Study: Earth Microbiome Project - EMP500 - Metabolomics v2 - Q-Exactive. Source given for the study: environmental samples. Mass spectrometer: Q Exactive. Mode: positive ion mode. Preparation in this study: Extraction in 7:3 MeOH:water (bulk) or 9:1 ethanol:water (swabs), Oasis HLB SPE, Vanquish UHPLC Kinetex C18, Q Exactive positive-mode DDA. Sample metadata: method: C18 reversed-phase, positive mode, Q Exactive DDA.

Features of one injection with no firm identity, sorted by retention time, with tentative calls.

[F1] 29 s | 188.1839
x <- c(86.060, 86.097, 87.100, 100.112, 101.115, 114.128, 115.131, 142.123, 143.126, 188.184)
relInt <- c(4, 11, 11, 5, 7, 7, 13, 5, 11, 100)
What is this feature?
The ion is C10H23N2O+. What was isolated is the M+1 isotope of that ion.

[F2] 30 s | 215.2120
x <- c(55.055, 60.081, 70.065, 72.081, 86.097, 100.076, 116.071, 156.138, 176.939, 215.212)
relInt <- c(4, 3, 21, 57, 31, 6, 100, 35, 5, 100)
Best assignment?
Tentative composition C12H27N2O+. Estimated probability 0.67.
Fragment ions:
- 215.212 = C12H27N2O+ precursor
- 156.138 = C9H18NO+
- 100.076 = C5H10NO+
- 86.097 = C5H12N+
- 72.081 = C4H10N+
- 70.065 = C4H8N+
Ranked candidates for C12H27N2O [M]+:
- CC(C)C(=O)NCCCCC[N+](C)(C)C (in silico) (0.08)
- CCCC(=O)NCCCCC[N+](C)(C)C (in silico) (0.08)
- something else (0.84)

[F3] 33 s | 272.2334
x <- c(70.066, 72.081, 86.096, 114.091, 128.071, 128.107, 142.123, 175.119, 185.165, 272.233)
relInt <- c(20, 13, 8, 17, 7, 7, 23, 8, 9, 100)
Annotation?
Likely formula C14H29N3O2 ([M+H]+, ion C14H30N3O2+). Estimated probability 0.90.
Fragment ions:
- 272.233 = C14H30N3O2+ precursor
- 185.165 = C10H21N2O+
- 142.123 = C8H16NO+
- 128.107 = C7H14NO+
- 128.071 = C6H10NO2+
- 114.091 = C6H12NO+
- 86.096 = C5H12N+
- 72.081 = C4H10N+
- 70.066 = C4H8N+
Ranked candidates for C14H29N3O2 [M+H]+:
- CCCC(=O)NCCCCNCCCCNC(C)=O (in silico) (0.17)
- something else (0.83)

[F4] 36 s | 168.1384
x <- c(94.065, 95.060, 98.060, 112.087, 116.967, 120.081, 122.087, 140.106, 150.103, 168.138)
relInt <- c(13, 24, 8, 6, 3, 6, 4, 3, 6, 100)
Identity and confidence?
Tentative composition C10H18NO+. Possibly formed in the source.

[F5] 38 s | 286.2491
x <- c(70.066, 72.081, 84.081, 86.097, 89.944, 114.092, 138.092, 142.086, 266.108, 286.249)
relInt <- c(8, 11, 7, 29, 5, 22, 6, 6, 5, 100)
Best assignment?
Tentative composition C15H32N3O2+. Estimated probability 0.79.
Fragment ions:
- 286.249 = C15H32N3O2+ precursor
- 142.086 = C7H12NO2+
- 138.092 = C8H12NO+
- 114.092 = C6H12NO+
- 86.097 = C5H12N+
- 84.081 = C5H10N+
- 72.081 = C4H10N+
- 70.066 = C4H8N+

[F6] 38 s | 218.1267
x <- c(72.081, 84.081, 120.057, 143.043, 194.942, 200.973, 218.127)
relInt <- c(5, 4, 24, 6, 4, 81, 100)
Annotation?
The ion is C10H17N3NaO+. Another ion of the same compound would help confirm this.

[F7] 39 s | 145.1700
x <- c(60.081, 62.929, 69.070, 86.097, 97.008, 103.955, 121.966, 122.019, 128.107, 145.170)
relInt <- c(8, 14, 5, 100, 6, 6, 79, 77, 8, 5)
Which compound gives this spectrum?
The ion is C8H21N2+. Some main peaks are unassigned, so the spectrum may be mixed.

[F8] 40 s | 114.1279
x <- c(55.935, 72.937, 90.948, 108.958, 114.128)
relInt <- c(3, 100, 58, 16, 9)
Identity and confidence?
Tentative composition C7H16N+. Some main peaks are unassigned, so the spectrum may be mixed.

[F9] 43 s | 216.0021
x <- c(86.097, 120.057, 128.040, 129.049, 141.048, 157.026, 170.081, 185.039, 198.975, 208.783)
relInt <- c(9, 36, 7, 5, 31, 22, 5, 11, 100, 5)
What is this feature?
Tentative composition C8H11BrNO+. Another ion of the same compound would help confirm this. Estimated probability 0.74.
Fragment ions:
- 198.975 = C8H8BrO+
- 120.057 = C8H8O+•

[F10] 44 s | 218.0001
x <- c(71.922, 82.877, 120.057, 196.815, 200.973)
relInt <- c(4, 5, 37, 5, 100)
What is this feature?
Reads as inorganic or metal-containing ion. Estimated probability 0.65.

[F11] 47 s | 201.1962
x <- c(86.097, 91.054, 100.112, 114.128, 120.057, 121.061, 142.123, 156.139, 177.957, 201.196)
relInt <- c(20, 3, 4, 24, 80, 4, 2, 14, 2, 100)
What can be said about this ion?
Likely formula C11H24N2O ([M+H]+, ion C11H25N2O+).

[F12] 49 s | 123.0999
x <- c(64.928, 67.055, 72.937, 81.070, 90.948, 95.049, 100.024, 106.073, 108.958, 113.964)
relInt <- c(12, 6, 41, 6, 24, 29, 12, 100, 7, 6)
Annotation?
Neutral losses: NH3 to 106.073. No formula scored well. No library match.

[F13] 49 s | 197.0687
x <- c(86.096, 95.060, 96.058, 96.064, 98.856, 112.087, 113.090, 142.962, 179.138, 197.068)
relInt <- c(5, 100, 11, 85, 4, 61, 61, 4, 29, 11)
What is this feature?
The ion is C10H10N2NaO+. Another ion of the same compound would help confirm this. Some main peaks are unassigned, so the spectrum may be mixed.

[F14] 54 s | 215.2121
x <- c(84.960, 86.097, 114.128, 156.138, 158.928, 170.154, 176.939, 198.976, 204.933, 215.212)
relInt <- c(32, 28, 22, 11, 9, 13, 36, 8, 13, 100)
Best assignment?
The ion is C12H27N2O+. This scan alone may not settle the call.

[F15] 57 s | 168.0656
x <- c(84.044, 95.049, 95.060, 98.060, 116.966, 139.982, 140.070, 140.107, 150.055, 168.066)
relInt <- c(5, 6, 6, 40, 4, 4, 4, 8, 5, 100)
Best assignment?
Likely formula C8H9NO3 ([M+H]+, ion C8H10NO3+). Estimated probability 0.87.
Fragment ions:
- 168.066 = C8H10NO3+ precursor
- 150.055 = C8H8NO2+
- 140.070 = C7H10NO2+
- 98.060 = C5H8NO+
- 95.049 = C6H7O+
- 84.044 = C4H6NO+
Ranked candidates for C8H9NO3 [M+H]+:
- [5-(2-oxoethyl)-1H-pyrrol-3-yl] acetate, CC(=O)Oc1c[nH]c(CC=O)c1 (0.08)
- 5-acetyl-3-amino-6-methylpyran-2-one, CC(=O)c1cc(N)c(=O)oc1C (0.04)
- something else (0.88)
